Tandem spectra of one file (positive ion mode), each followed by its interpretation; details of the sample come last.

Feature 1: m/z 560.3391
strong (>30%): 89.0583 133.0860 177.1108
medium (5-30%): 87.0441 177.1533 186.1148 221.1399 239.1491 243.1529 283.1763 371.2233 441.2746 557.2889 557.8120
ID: Small ions: 89.0583 C4H9O2+, 87.0441 C4H7O2+. No formula scored well. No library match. It comes off at 3.6 min.

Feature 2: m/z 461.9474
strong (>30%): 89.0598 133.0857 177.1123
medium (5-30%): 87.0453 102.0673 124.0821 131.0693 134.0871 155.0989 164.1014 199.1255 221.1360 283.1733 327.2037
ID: Small ions: 89.0598 C4H9O2+, 87.0453 C4H7O2+. No formula scored well. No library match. It comes off at 3.7 min.

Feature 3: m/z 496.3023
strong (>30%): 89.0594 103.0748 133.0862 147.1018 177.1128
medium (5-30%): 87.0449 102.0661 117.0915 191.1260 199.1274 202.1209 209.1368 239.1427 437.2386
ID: Small ions: 89.0594 C4H9O2+, 87.0449 C4H7O2+. Tentative formulas, best first: C25H42N3O7+ (score 0.10, explains 84%). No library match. It comes off at 4.3 min.

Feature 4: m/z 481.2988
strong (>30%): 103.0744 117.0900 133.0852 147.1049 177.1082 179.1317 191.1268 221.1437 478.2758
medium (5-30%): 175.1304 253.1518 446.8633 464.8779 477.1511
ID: No formula scored well. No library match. It comes off at 4.5 min.

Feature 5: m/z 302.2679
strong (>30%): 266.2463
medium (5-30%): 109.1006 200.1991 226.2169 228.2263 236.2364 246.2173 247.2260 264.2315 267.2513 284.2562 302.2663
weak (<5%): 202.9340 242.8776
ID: Tentatively the lipid SPB 17:1;O3 (C17H35NO3, [M+H]+). It comes off at 4.6 min.
Fragment ions: m/z 302.2663 C17H36NO3+ precursor | m/z 284.2562 C17H34NO2+ (loss of H2O) | m/z 266.2463 C17H32NO+ (loss of 2 H2O) | m/z 247.2260 C14H31O3+ (loss of C3H5N) | m/z 236.2364 C16H30N+ (loss of CH6O3) | m/z 226.2169 C14H28NO+ (loss of C3H8O2) | m/z 200.1991 C12H26NO+ | m/z 109.1006 C8H13+

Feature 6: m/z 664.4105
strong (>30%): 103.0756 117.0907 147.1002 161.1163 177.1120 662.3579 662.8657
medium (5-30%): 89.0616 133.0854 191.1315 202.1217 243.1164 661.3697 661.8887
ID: Small ions: 89.0616 C4H9O2+. No formula scored well. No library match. It comes off at 4.7 min.

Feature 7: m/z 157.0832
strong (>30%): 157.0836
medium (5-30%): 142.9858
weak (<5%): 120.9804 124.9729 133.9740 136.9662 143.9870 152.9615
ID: Reads as inorganic or metal-containing ion. This scan alone may not settle the call. It comes off at 4.8 min.

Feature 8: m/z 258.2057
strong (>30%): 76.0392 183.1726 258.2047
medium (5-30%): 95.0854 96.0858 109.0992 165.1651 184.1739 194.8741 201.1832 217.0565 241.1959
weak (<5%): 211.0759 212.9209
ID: [M+H]+ of C14H27NO3; probably N-Lauroylglycine, CCCCCCCCCCCC(=O)NCC(=O)O or a near isomer. Likely class: Carboxylic acids and derivatives. It comes off at 5.4 min.
Fragment ions: m/z 258.2047 C14H28NO3+ precursor | m/z 201.1832 C12H25O2+ (loss of C2H3NO) | m/z 183.1726 C12H23O+ (loss of C2H5NO2) | m/z 165.1651 C12H21+ (loss of C2H7NO3) | m/z 95.0854 C7H11+ | m/z 76.0392 C2H6NO2+
Structure candidates for C14H27NO3 [M+H]+, most likely first: N-Lauroylglycine, CCCCCCCCCCCC(=O)NCC(=O)O (88%) | not listed (12%)

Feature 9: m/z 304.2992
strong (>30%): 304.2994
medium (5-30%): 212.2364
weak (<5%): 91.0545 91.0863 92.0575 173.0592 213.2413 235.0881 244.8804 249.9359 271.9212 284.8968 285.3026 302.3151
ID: The ion is C21H38N+. Likely class: Benzene and substituted derivatives. This scan alone may not settle the call. It comes off at 5.7 min.
Fragment ions: m/z 304.2994 C21H38N+ precursor | m/z 212.2364 C14H30N+ (loss of C7H8) | m/z 91.0545 C7H7+

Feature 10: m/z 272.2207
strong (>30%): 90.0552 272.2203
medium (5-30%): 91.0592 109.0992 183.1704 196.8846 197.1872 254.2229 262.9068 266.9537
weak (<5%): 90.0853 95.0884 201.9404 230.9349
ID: Ion C15H30NO3+, likely [M+H]+ of C15H29NO3; structure open. Likely class: Carboxylic acids and derivatives. This scan alone may not settle the call. It comes off at 5.8 min.
Fragment ions: m/z 272.2203 C15H30NO3+ precursor | m/z 90.0552 C3H8NO2+
Structure candidates for C15H29NO3 [M+H]+, most likely first: 2-(dodecanoylamino)propanoic acid, CCCCCCCCCCCC(=O)NC(C)C(=O)O (10%) | N-Dodecanoyl-N-methylglycine, CCCCCCCCCCCC(=O)N(C)CC(=O)O (7%) | not listed (83%)

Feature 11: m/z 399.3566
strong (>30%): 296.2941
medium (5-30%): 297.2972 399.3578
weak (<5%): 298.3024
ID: [M+H]+ of C23H46N2O3; probably pendecamaine, CCCCCCCCCCCCCCCC(=O)NCCC[N+](C)(C)CC(=O)[O-] or a near isomer. Likely class: Carboxylic acids and derivatives. It comes off at 5.8 min.
Fragment ions: m/z 399.3578 C23H47N2O3+ precursor | m/z 296.2941 C19H38NO+
Structure candidates for C23H46N2O3 [M+H]+, most likely first: pendecamaine, CCCCCCCCCCCCCCCC(=O)NCCC[N+](C)(C)CC(=O)[O-] (80%) | not listed (20%)

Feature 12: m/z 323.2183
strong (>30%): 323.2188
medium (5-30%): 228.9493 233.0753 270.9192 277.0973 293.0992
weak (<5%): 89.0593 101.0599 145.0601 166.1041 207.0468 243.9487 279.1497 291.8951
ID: Ion formula probably C17H32NaO4+. Another ion of the same compound would help confirm this. It comes off at 6.0 min.

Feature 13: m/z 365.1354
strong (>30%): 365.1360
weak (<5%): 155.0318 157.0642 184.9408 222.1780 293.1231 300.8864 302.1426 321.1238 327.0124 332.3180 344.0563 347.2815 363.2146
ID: The ion is C20H22NaO5+. Another ion of the same compound would help confirm this. It comes off at 6.1 min.

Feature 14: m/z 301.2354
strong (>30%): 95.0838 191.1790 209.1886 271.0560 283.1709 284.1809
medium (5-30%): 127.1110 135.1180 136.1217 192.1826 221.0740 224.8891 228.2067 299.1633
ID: Ion formula probably C17H33O4+. This scan alone may not settle the call. It comes off at 6.1 min.

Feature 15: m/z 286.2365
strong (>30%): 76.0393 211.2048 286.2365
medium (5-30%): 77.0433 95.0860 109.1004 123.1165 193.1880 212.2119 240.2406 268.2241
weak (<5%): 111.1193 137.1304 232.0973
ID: Tentatively Gly-C14:0, CCCCCCCCCCCCCC(=O)NCC(=O)O or a related isomer (C16H31NO3, [M+H]+). It comes off at 6.1 min.
Fragment ions: m/z 286.2365 C16H32NO3+ precursor | m/z 211.2048 C14H27O+ (loss of C2H5NO2) | m/z 123.1165 C9H15+ | m/z 109.1004 C8H13+ | m/z 95.0860 C7H11+ | m/z 76.0393 C2H6NO2+
Structure candidates for C16H31NO3 [M+H]+, most likely first: Gly-C14:0, CCCCCCCCCCCCCC(=O)NCC(=O)O (23%) | not listed (77%)

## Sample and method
Sample origin: Homo sapiens
MS platform: maXis
Clinical group: healthy
Extract: ethanol-water 1:1
Method: C18 reverse phase, ESI positive, maXis
Material: facial skin swab
Study: Shiseido skin samples
Keywords: skin, beauty products
